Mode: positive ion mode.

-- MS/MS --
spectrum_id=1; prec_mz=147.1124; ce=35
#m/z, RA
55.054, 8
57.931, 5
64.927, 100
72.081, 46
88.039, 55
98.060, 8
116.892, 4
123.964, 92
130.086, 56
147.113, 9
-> Assigned ions: 130.086 C6H12NO2+, 98.060 C5H8NO+, 88.039 C3H6NO2+, 72.081 C4H10N+, 55.054 C4H7+. Ion formula C6H15N2O2+; adduct and structure open. Much of the strong signal is not assigned to this ion. Eluted at 371 s.

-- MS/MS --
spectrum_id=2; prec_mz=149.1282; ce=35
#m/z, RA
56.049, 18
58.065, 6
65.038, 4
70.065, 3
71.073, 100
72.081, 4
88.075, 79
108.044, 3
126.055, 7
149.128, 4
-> Likely formula C6H16N2O2 ([M+H]+, ion C6H17N2O2+). (p = 0.89). Eluted at 372 s.
Ranked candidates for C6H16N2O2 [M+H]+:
N,N,N',N'-tetramethylethane-1,2-diamine oxide, C[N+](C)([O-])CC[N+](C)(C)[O-] (in silico) 0.19
N'-ethyl-N-methylpropane-1,3-diamine oxide, CC[NH+]([O-])CCC[NH+](C)[O-] 0.08
N-ethyl-N-[2-[ethyl(hydroxy)amino]ethyl]hydroxylamine, CCN(O)CCN(O)CC 0.07
something else 0.66

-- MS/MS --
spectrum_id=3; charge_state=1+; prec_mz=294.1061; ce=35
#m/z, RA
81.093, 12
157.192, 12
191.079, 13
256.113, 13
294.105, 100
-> Tentative composition C11H17N3NaO5+. A better scan would help confirm this. Eluted at 362 s.

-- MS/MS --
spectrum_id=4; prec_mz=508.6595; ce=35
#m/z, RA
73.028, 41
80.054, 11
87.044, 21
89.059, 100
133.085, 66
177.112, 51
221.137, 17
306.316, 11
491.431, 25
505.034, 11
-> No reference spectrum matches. No confident formula. The spectrum may be mixed. Eluted at 366 s.

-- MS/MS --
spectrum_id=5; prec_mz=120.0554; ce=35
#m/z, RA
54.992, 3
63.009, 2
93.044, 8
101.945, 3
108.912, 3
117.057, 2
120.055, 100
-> Likely formula C6H5N3 ([M+H]+, ion C6H6N3+). Eluted at 357 s.

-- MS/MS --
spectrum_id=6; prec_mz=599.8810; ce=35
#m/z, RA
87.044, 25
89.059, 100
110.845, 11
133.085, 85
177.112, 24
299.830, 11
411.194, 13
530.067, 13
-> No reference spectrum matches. No confident formula. The spectrum may be mixed. Eluted at 367 s.

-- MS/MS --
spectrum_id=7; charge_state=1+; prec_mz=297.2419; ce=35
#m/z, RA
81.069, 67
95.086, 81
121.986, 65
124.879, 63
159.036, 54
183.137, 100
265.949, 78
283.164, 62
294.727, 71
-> Assigned ions: 183.137 C11H19O2+, 95.086 C7H11+, 81.069 C6H9+. Tentative composition C18H33O3+. Much of the strong signal is not assigned to this ion. Eluted at 369 s.

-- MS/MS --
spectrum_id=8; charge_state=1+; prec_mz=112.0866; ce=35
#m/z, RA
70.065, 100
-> Likely formula C5H9N3 ([M+H]+, ion C5H10N3+). (p = 0.87). Eluted at 369 s.
Ranked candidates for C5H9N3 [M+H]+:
2,5-dihydropyrrole-1-carboximidamide, N=C(N)N1CC=CC1 0.30
pyrrolidin-2-ylcyanamide, N#CNC1CCCN1 0.17
something else 0.53

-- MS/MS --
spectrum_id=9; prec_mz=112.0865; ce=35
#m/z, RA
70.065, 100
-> Likely formula C5H9N3 ([M+H]+, ion C5H10N3+). (p = 0.87). Eluted at 365 s.
Ranked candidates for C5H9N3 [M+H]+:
2,5-dihydropyrrole-1-carboximidamide, N=C(N)N1CC=CC1 0.30
pyrrolidin-2-ylcyanamide, N#CNC1CCCN1 0.17
something else 0.53

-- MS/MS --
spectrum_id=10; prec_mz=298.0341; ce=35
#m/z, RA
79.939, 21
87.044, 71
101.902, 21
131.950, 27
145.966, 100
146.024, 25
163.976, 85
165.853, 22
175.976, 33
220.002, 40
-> Likely inorganic or metal-containing ion. (p = 0.80). Eluted at 352 s.

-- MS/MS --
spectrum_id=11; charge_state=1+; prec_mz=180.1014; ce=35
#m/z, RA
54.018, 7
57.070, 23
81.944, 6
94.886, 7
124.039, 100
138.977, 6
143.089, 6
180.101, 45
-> Assigned ions: 124.039 C6H6NO2+, 57.070 C4H9+. Likely formula C10H13NO2 ([M+H]+, ion C10H14NO2+). (p = 0.88). Eluted at 371 s.
Ranked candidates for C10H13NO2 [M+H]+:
butyl pyridine-4-carboxylate, CCCCOC(=O)c1ccncc1 0.27
1-(2-methylpropoxy)-4-nitrosobenzene, CC(C)COc1ccc(N=O)cc1 0.10
something else 0.63

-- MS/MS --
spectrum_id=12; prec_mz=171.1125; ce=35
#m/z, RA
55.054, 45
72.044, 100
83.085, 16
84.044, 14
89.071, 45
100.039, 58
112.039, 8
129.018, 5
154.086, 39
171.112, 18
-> Likely formula C8H14N2O2 ([M+H]+, ion C8H15N2O2+). (p = 0.72) The spectrum may be mixed. Eluted at 355 s.

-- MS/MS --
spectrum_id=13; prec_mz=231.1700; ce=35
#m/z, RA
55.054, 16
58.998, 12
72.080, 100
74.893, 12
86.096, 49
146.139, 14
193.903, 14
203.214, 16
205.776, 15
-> Likely formula C11H22N2O3 ([M+H]+, ion C11H23N2O3+). Class: Carboxylic acids and derivatives. A better scan would help confirm this. (p = 0.78). Eluted at 369 s.
Ranked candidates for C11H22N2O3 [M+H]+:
Valylleucine, CC(C)CC(NC(=O)C(N)C(C)C)C(=O)O 0.30
ValylIsoleucine, CCC(C)C(NC(=O)C(N)C(C)C)C(=O)O 0.08
something else 0.62

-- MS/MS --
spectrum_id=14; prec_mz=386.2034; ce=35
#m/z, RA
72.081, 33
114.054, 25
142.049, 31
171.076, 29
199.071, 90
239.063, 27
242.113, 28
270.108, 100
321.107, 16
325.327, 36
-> Tentative composition C16H28N5O6+. Another ion of the same compound would help confirm this. (p = 0.68). Eluted at 358 s.

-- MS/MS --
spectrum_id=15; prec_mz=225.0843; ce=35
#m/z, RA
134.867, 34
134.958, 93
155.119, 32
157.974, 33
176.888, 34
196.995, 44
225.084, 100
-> Ion formula C8H14N2NaO4+; adduct and structure open. Another ion of the same compound would help confirm this. Much of the strong signal is not assigned to this ion. Eluted at 352 s.

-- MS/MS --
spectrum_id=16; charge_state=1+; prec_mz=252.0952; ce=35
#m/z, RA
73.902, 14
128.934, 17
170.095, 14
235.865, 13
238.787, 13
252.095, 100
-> Ion formula C9H15N3NaO4+; adduct and structure open. Another ion of the same compound would help confirm this. Eluted at 368 s.

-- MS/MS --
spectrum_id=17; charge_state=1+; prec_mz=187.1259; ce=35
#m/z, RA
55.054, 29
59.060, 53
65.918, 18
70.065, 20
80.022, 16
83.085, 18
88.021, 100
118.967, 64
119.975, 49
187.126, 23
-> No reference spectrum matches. No confident formula. The spectrum may be mixed. Eluted at 365 s.

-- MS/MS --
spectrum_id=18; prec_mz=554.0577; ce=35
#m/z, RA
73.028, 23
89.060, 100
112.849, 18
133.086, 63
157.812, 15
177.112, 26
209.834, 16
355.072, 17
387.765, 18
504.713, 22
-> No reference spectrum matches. No confident formula. Eluted at 366 s.

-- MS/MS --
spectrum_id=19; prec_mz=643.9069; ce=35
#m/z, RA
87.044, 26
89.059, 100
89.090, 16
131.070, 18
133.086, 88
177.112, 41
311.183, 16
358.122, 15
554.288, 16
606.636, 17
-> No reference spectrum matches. No confident formula. The spectrum may be mixed. Eluted at 353 s.

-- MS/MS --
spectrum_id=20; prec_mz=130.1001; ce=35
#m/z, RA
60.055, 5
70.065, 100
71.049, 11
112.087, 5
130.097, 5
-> Likely formula C5H11N3O ([M+H]+, ion C5H12N3O+). (p = 0.85) The spectrum may be mixed. Eluted at 372 s.

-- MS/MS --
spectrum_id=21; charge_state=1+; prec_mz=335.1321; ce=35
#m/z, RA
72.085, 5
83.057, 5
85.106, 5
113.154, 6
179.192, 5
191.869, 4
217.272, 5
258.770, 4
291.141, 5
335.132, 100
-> Tentative composition C13H20N4NaO5+. A better scan would help confirm this. Eluted at 354 s.

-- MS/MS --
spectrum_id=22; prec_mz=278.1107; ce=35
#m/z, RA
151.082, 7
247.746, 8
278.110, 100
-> Ion formula C11H17N3NaO4+; adduct and structure open. Another ion of the same compound would help confirm this. Eluted at 365 s.

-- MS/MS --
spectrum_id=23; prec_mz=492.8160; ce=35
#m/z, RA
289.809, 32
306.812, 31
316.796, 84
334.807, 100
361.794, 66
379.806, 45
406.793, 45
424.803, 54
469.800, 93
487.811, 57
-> Likely inorganic or metal-containing ion. (p = 0.80). Eluted at 370 s.

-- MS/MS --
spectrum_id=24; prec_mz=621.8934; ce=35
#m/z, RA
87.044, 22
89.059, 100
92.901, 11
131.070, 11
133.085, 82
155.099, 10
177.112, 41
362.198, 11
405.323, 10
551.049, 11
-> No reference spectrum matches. No confident formula. The spectrum may be mixed. Eluted at 372 s.

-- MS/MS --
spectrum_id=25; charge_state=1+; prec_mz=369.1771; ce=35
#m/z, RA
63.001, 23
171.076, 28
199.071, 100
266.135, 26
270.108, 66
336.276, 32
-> Tentative composition C26H26P+. May be an in-source fragment. Much of the strong signal is not assigned to this ion. Eluted at 355 s.

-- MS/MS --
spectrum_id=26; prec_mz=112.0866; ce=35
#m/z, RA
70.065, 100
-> Likely formula C5H9N3 ([M+H]+, ion C5H10N3+). (p = 0.87). Eluted at 375 s.
Ranked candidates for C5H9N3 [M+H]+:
2,5-dihydropyrrole-1-carboximidamide, N=C(N)N1CC=CC1 0.30
pyrrolidin-2-ylcyanamide, N#CNC1CCCN1 0.17
something else 0.53

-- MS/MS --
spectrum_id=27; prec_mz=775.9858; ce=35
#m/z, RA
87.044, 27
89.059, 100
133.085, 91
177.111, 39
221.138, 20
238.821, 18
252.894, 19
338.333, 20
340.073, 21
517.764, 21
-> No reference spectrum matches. No confident formula. The spectrum may be mixed. Eluted at 368 s.

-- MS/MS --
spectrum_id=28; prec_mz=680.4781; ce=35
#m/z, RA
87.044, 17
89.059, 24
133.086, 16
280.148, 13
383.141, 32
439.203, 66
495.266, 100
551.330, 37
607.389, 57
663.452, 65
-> Likely formula C42H63O4P ([M+NH4]+, ion C42H67NO4P+). Class: Organic phosphoric acids and derivatives. (p = 0.86). Eluted at 365 s.
Ranked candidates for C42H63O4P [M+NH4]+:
Tris(2,4-di-tert-butylphenyl)phosphate, CC(C)(C)c1ccc(OP(=O)(Oc2ccc(C(C)(C)C)cc2C(C)(C)C)Oc2ccc(C(C)(C)C)cc2C(C)(C)C)c(C(C)(C)C)c1 0.30
something else 0.70

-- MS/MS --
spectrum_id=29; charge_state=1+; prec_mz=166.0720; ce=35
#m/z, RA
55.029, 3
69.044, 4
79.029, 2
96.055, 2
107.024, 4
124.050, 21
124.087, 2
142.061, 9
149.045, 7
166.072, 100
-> Tentatively 7-MeG, Cn1cnc2nc(N)nc(O)c21 (C6H7N5O, [M+H]+). Class: Imidazopyrimidines. (p = 0.68). Eluted at 356 s.
Ranked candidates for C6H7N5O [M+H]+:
7-MeG, Cn1cnc2nc(N)nc(O)c21 0.68
9-Methylguanine, Cn1cnc2c(O)nc(N)nc21 0.06
something else 0.26

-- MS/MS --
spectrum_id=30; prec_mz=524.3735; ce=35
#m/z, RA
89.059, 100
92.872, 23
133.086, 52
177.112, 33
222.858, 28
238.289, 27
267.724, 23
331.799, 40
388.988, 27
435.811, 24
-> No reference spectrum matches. No confident formula. The spectrum may be mixed. Eluted at 355 s.

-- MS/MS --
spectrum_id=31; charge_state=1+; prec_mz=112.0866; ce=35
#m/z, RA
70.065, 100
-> Likely formula C5H9N3 ([M+H]+, ion C5H10N3+). (p = 0.87). Eluted at 372 s.
Ranked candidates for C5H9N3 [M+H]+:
2,5-dihydropyrrole-1-carboximidamide, N=C(N)N1CC=CC1 0.30
pyrrolidin-2-ylcyanamide, N#CNC1CCCN1 0.17
something else 0.53

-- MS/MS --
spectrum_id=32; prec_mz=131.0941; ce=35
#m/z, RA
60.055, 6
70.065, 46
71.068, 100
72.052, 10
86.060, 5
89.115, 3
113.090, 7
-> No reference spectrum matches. No confident formula. The spectrum may be mixed. Eluted at 373 s.

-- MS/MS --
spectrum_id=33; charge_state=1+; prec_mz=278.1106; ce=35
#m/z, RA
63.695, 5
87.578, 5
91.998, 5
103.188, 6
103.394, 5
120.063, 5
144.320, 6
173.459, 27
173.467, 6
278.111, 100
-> Ion formula C11H17N3NaO4+; adduct and structure open. Another ion of the same compound would help confirm this. Eluted at 371 s.

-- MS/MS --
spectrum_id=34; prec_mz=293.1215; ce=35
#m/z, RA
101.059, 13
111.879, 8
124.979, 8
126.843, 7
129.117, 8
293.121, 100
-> Ion formula C11H18N4NaO4+; adduct and structure open. Another ion of the same compound would help confirm this. Eluted at 376 s.

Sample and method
Source: Homo sapiens
Instrument: Obitrap ID-X Tribrid
This injection: clinical group: deceased body donor; time: 872 days post-mortem; decomposition stage: Skeletonised; method: HILIC, positive ESI, metabolomics; material: tibial bone
Title: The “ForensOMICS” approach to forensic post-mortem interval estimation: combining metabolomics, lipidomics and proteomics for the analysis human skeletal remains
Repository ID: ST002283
